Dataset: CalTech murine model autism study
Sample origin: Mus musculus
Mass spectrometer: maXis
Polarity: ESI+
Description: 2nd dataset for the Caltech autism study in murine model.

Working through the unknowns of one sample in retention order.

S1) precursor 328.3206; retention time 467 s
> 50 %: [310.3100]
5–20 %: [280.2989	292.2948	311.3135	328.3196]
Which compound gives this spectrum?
Likely formula C20H41NO2 ([M+H]+, ion C20H42NO2+). Estimated probability 0.85.
Assigned peaks: 280.2989 C19H38N+ (loss of CH4O2) | 310.3100 C20H40NO+ (loss of H2O) | 328.3196 C20H42NO2+ precursor
Possible structures for C20H41NO2 [M+H]+ (probability): N,N-Dimethylsphingosine, CCCCCCCCCCCCCC=CC(O)C(CO)N(C)C, p=14% | something else, p=86%

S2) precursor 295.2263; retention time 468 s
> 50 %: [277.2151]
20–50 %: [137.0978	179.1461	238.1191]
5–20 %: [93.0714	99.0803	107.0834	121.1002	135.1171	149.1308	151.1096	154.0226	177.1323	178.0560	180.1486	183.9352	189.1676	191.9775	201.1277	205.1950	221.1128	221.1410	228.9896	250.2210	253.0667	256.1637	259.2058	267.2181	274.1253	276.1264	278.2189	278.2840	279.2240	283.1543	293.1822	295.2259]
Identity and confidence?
Ion formula C18H31O3+; adduct and structure open. Much of the strong signal is not assigned to this ion.

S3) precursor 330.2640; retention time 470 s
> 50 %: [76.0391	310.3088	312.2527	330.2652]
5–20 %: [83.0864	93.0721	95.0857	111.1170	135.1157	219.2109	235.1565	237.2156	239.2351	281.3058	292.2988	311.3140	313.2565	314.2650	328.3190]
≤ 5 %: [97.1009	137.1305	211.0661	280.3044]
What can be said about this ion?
Likely formula C18H35NO4 ([M+H]+, ion C18H36NO4+). Likely class: Carboxylic acids and derivatives. Estimated probability 0.95.
Assigned peaks: 76.0391 C2H6NO2+ | 95.0857 C7H11+ | 97.1009 C7H13+ | 111.1170 C8H15+ | 135.1157 C10H15+ (loss of C8H21NO4) | 219.2109 C16H27+ (loss of C2H9NO4) | 312.2527 C18H34NO3+ (loss of H2O) | 330.2652 C18H36NO4+ precursor
Possible structures for C18H35NO4 [M+H]+ (probability): 3-hydroxyhexadecanoyl glycine, CCCCCCCCCCCCCC(O)CC(=O)NCC(=O)O, p=30% | something else, p=70%

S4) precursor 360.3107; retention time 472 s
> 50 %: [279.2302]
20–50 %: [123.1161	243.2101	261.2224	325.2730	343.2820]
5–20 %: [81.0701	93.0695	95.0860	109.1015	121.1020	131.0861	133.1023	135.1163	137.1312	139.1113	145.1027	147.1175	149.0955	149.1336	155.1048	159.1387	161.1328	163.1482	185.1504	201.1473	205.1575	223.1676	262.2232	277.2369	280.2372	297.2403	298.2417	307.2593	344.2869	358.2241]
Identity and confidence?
Likely formula C20H38O4 ([M+NH4]+, ion C20H42NO4+).

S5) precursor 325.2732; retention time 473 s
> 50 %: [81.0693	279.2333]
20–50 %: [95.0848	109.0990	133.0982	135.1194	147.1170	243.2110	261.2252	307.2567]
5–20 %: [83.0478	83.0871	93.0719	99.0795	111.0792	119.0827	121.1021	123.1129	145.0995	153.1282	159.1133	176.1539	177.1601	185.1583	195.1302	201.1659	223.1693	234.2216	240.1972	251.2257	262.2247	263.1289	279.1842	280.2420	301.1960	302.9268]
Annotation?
Ion formula C20H37O3+; adduct and structure open.

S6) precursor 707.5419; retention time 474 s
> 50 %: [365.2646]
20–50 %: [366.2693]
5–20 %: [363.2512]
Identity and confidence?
Ion formula C38H77NO8P+; adduct and structure open. What was isolated is the M+1 isotope of that ion.

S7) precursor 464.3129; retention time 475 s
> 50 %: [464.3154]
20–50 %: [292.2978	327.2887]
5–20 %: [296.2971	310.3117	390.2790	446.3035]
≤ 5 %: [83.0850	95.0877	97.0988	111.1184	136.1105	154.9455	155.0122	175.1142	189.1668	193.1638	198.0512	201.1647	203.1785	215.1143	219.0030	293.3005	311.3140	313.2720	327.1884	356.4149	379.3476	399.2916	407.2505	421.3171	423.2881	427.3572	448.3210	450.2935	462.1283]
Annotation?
Ion formula C23H47NO6P+; adduct and structure open.

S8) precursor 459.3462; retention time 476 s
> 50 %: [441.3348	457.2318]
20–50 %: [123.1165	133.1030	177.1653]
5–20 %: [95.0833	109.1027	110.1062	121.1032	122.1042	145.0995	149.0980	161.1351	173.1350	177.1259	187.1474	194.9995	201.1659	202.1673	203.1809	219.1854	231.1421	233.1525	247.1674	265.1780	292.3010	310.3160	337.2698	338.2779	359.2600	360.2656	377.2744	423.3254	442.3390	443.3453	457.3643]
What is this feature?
Best ion formula, uncertain: C29H47O4+. A better scan would help confirm this.

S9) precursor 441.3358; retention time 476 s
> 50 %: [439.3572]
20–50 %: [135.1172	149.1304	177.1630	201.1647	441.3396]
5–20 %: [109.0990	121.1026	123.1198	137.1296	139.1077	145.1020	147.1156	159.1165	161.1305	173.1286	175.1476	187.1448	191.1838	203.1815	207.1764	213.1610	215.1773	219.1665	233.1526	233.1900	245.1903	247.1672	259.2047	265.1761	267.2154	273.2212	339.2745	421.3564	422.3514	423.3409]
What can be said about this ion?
Ion formula C29H45O3+; adduct and structure open. Much of the strong signal is not assigned to this ion.

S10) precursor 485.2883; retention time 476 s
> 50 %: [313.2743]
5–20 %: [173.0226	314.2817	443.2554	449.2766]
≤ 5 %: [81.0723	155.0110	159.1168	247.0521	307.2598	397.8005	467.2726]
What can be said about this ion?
Probably LPG 16:0, C22H45O9P, as [M+H]+. Estimated probability 0.75.
Assigned peaks: 155.0110 C3H8O5P+ | 159.1168 C12H15+ | 313.2743 C19H37O3+ (loss of C3H9O6P)

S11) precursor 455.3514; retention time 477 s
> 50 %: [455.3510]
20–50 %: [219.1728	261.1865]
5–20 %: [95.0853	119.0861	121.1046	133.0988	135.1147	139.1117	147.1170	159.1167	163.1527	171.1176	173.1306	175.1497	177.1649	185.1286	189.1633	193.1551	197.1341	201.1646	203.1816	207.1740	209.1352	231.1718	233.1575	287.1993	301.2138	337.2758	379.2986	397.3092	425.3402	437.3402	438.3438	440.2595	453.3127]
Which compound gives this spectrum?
Ion formula C30H47O3+; adduct and structure open.

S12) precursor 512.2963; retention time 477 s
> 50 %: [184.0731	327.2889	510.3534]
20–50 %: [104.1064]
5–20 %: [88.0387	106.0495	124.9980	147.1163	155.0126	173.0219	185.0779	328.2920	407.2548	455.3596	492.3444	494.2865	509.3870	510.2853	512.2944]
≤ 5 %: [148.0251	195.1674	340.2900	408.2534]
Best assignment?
Ion formula C23H47NO9P+; adduct and structure open. Estimated probability 1.00.
Assigned peaks: 88.0387 C3H6NO2+ | 104.1064 C5H14NO+ | 106.0495 C3H8NO3+ | 147.1163 C11H15+ | 184.0731 C5H15NO4P+ | 327.2889 C20H39O3+ (loss of C3H8NO6P) | 407.2548 C20H40O6P+ (loss of C3H7NO3) | 494.2865 C23H45NO8P+ (loss of H2O) | 512.2944 C23H47NO9P+ precursor

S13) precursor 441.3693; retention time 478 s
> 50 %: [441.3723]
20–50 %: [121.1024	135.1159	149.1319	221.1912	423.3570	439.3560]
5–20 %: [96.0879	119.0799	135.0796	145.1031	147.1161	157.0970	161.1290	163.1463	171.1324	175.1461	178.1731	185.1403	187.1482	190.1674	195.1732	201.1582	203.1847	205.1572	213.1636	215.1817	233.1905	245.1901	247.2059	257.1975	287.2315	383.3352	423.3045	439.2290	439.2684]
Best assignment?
Possibly a dimer of the ion at 221.1912. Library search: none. No formula scored well. By mass alone: 157.0970 C7H13N2O2+, 149.1319 C11H17+, 147.1161 C11H15+.

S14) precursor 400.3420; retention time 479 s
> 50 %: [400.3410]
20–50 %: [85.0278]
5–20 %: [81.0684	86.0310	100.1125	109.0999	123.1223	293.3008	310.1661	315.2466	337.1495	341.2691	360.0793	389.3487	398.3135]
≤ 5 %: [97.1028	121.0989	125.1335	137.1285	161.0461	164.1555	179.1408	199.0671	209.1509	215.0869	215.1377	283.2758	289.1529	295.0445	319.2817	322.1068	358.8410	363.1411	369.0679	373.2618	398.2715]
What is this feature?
Ion formula C23H46NO4+; adduct and structure open.

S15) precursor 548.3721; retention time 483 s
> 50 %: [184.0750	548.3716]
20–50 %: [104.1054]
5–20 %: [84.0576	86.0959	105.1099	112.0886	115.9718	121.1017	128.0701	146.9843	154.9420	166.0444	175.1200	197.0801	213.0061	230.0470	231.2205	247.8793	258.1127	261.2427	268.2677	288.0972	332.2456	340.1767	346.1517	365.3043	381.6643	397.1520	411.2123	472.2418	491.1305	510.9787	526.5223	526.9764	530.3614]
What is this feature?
Best ion formula, uncertain: C28H55NO7P+.

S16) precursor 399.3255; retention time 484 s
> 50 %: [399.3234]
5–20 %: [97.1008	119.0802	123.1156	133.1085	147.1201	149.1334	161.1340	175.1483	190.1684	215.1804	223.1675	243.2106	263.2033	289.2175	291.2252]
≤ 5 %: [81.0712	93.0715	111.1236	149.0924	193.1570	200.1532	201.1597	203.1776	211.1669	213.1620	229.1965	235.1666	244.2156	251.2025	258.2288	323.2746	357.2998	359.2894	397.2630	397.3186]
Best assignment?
Best ion formula, uncertain: C27H43O2+.
